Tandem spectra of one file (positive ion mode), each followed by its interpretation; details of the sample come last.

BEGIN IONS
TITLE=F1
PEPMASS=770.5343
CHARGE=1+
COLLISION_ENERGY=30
86.097 10 C5H12N+
125.000 5 C2H6O4P+
184.074 100 C5H15NO4P+
770.534 12 precursor
END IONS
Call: Probably PC 34:4;O, C42H76NO9P, as [M+H]+. (p = 0.81). Observed at 3.5 min.

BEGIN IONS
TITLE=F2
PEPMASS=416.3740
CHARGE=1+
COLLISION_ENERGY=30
83.085 8 C6H11+
95.086 8 C7H11+
101.060 9 C5H9O2+
104.947 6
117.055 100 C5H9O3+
119.086 22 C9H11+
120.089 8
120.865 5
129.055 34 C6H9O3+
147.066 28 C6H11O4+
184.073 8
304.219 9
339.291 37 C21H39O3+ (loss of C3H11NO)
381.300 11
END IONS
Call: Best ion formula, uncertain: C24H50NO4+. Observed at 3.5 min.

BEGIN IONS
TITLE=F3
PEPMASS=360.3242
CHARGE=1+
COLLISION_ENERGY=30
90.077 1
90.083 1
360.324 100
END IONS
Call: The ion is C22H43NNaO+. Another ion of the same compound would help confirm this. Observed at 3.7 min.

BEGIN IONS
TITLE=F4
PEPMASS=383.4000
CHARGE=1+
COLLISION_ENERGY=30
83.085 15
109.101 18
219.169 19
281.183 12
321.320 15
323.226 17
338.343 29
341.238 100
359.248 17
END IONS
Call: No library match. No formula scored well. Neutral losses: C2H7N to 338.343. By mass alone: 109.101 C8H13+, 83.085 C6H11+. Observed at 3.7 min.

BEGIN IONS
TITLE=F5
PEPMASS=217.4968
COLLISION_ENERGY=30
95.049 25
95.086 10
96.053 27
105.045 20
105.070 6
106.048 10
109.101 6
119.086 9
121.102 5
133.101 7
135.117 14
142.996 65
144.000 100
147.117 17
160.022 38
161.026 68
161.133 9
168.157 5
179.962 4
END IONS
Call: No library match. No formula scored well. Observed at 3.9 min.

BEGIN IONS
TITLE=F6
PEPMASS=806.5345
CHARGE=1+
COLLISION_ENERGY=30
79.054 5 C6H7+
81.070 9 C6H9+
93.070 9 C7H9+
95.086 8 C7H11+
105.070 4 C8H9+
107.086 6 C8H11+
119.086 6 C9H11+
120.967 4
121.101 6
133.101 7 C10H13+
145.101 3
147.117 4
149.133 5 C11H17+
159.117 4
175.148 14 C13H19+
179.143 5 C12H19O+
184.074 6 C5H15NO4P+
205.159 5 C14H21O+
207.999 12
271.206 4 C19H27O+
289.216 6
303.269 4
331.264 44 C22H35O2+
369.279 5 C25H37O2+
374.306 3
387.290 54 C25H39O3+
665.515 100 C43H69O5+ (loss of C2H8NO4P)
763.492 5 C43H72O9P+ (loss of C2H5N)
END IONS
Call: Best ion formula, uncertain: C45H77NO9P+. Class: Glycerophospholipids. (p = 0.86). Observed at 4.1 min.

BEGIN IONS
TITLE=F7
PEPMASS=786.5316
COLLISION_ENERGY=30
71.086 3
79.054 3
81.070 5 C6H9+
85.101 2
86.097 14 C5H12N+
87.100 4
93.070 3
95.086 6 C7H11+
107.086 2
109.101 3
121.101 3
125.000 5 C2H6O4P+
127.004 2
184.074 100 C5H15NO4P+
185.077 44
186.078 47
187.081 11
601.519 45 C39H69O4+ (loss of C3H8NO6P)
END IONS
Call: C42H77NO10P+; most likely C42H76NO10P as [M+H]+. No structure assigned. Class: Glycerophospholipids. This scan alone may not settle the call. (p = 0.90) The spectrum may be mixed. Observed at 4.6 min.

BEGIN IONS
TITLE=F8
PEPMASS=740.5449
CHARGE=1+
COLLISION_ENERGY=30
71.086 11 C5H11+
79.054 4 C6H7+
81.070 21 C6H9+
83.086 10 C6H11+
85.101 9 C6H13+
91.054 2
93.070 6 C7H9+
95.086 22 C7H11+
97.101 5 C7H13+
107.085 3
109.101 12 C8H13+
121.102 4
123.117 5 C9H15+
135.117 2
137.133 3
239.237 5 C16H31O+
263.237 2
313.275 5 C19H37O3+
551.504 100 C35H67O4+ (loss of C3H12NO6P)
599.504 77
END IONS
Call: The ion is C38H79NO10P+. Class: Glycerophospholipids. This scan alone may not settle the call. (p = 0.93). Observed at 4.8 min.

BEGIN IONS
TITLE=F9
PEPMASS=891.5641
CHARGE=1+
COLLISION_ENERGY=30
253.134 17 C16H17N2O+
313.118 4 C17H17N2O4+
412.166 9 C25H22N3O3+
413.174 4
444.193 2
507.247 3
519.236 2
521.217 3
535.235 13 C32H31N4O4+
537.251 22 C32H33N4O4+
539.229 4
553.245 37 C32H33N4O5+
563.230 14 C33H31N4O5+
581.240 100 C33H33N4O6+
599.251 3
613.266 31 C34H37N4O7+
891.558 3 precursor
END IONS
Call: Best ion formula, uncertain: C54H75N4O7+. Class: Tetrapyrroles and derivatives. (p = 0.62). Observed at 4.9 min.

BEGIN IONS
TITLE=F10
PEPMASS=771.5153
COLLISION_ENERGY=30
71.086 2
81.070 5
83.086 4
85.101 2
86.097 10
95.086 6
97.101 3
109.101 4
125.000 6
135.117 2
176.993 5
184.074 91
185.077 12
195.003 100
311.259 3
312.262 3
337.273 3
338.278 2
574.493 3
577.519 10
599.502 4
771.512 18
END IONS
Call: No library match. No formula scored well. By mass alone: 95.086 C7H11+, 86.097 C5H12N+, 81.070 C6H9+. Observed at 4.9 min.

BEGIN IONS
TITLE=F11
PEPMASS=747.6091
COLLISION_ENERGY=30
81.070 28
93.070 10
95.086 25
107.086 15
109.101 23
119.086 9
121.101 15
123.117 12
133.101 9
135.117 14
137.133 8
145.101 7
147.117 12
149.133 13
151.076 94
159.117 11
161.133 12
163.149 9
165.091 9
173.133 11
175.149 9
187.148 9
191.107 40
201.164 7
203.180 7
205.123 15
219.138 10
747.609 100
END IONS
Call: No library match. Candidate ion formulas, none certain: C53H79O2+ (100% of fragment height). Top candidate: [M+H]+ of C53H78O2. Assuming C53H79O2+: main product ions: 219.138 C14H19O2+, 205.123 C13H17O2+, 203.180 C15H23+, 201.164 C15H21+, 191.107 C12H15O2+, 187.148 C14H19+, 175.149 C13H19+, 173.133 C13H17+, 165.091 C10H13O2+, 163.149 C12H19+, 161.133 C12H17+, 159.117 C12H15+, 151.076 C9H11O2+, 149.133 C11H17+, 147.117 C11H15+, 145.101 C11H13+, 137.133 C10H17+, 135.117 C10H15+, 133.101 C10H13+, 123.117 C9H15+, 119.086 C9H11+, 109.101 C8H13+, 107.086 C8H11+, 95.086 C7H11+, 93.070 C7H9+, 81.070 C6H9+. Observed at 4.9 min.

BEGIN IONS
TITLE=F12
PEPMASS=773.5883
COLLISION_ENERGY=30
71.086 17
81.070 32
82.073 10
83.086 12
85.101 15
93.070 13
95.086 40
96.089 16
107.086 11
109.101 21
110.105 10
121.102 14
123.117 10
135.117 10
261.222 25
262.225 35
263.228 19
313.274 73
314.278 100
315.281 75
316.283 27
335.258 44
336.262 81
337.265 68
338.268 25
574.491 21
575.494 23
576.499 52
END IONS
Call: Best ion formula, uncertain: C43H83NO8P+. What was isolated is the M+1 isotope of that ion. Observed at 5.1 min.

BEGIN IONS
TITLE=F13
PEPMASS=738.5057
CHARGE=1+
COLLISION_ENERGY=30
71.086 6 C5H11+
79.054 2
81.070 12 C6H9+
82.052 3
83.086 6 C6H11+
85.101 5 C6H13+
93.070 3
95.086 13 C7H11+
97.101 3
109.101 7 C8H13+
120.966 87
123.117 4 C9H15+
145.998 5 C2H6NNaO3P+
164.008 100 C2H8NNaO4P+
239.238 2
415.219 3
433.233 2
439.222 5 C21H37NaO6P+
575.504 34 C37H67O4+ (loss of C2H7NNaO4P)
597.486 65 C37H66NaO4+ (loss of C2H8NO4P)
615.493 4
695.463 45 C37H69NaO8P+ (loss of C2H5N)
738.505 85 precursor
END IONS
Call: C39H74NNaO8P+; most likely C39H74NO8P as [M+Na]+. No structure assigned. Class: Glycerophospholipids. (p = 0.90). Observed at 5.1 min.

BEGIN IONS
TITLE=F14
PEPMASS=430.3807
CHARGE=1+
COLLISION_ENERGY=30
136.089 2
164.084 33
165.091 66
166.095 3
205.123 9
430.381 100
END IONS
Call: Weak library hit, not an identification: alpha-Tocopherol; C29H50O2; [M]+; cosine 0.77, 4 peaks. No formula scored well. By mass alone: 165.091 C10H13O2+. Observed at 5.2 min.

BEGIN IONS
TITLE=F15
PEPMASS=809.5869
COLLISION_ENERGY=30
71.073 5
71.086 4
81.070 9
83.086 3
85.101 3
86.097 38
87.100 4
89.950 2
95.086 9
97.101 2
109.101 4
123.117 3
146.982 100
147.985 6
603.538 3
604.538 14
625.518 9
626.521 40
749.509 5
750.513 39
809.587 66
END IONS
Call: A weak lead: PC 36:2, C44H84NO8P, [M+Na]+. What was isolated is the M+1 isotope of that ion. (p = 0.67). Observed at 5.6 min.

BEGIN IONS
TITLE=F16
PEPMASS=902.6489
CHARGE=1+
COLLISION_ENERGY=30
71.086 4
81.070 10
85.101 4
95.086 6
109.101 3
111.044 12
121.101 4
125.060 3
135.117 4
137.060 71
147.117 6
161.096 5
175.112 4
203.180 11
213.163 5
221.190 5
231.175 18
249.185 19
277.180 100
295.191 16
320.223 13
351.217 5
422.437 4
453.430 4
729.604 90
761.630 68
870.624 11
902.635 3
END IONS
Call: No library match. No formula scored well. Neutral losses: CH4O to 870.624, C2H8NO4P to 761.630. By mass alone: 147.117 C11H15+, 137.060 C8H9O2+, 111.044 C6H7O2+, 95.086 C7H11+, 81.070 C6H9+. Observed at 5.6 min.

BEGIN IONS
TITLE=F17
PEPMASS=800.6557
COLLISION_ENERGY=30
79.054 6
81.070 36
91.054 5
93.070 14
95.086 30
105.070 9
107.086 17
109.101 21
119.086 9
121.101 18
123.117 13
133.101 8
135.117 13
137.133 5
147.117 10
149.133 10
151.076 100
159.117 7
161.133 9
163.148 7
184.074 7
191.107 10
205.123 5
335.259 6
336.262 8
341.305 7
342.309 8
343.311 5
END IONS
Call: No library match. No formula scored well. By mass alone: 163.148 C12H19+, 161.133 C12H17+, 159.117 C12H15+, 151.076 C9H11O2+, 149.133 C11H17+, 147.117 C11H15+, 137.133 C10H17+, 135.117 C10H15+, 133.101 C10H13+, 123.117 C9H15+, 119.086 C9H11+, 109.101 C8H13+, 107.086 C8H11+, 105.070 C8H9+, 95.086 C7H11+, 93.070 C7H9+, 81.070 C6H9+, 79.054 C6H7+. Observed at 5.6 min.

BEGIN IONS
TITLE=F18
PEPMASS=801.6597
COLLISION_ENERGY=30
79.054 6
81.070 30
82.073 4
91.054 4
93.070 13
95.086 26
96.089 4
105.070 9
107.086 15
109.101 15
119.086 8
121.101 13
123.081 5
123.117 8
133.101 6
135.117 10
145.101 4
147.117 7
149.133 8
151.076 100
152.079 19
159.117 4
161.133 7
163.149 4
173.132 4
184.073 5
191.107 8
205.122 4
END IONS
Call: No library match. No formula scored well. By mass alone: 161.133 C12H17+, 151.076 C9H11O2+, 149.133 C11H17+, 147.117 C11H15+, 135.117 C10H15+, 133.101 C10H13+, 123.117 C9H15+, 123.081 C8H11O+, 119.086 C9H11+, 109.101 C8H13+, 107.086 C8H11+, 105.070 C8H9+, 95.086 C7H11+, 93.070 C7H9+, 81.070 C6H9+, 79.054 C6H7+. Observed at 5.7 min.

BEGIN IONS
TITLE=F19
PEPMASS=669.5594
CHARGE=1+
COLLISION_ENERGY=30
219.193 1
283.263 1 C18H35O2+
311.296 1 C20H39O2+
669.559 100 precursor
END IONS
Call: C45H74NaO2+; most likely C45H74O2 as [M+Na]+. No structure assigned. Another ion of the same compound would help confirm this. (p = 0.85). Observed at 5.7 min.

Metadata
Source: Arabidopsis thaliana
Mass spectrometer: Thermo Q Exactive HF hybrid Orbitrap
Method: lipidomics, CSH C18, positive mode
Material: plant tissue
Project: Arabidopsis Nit1 knockout metabolomics
Repository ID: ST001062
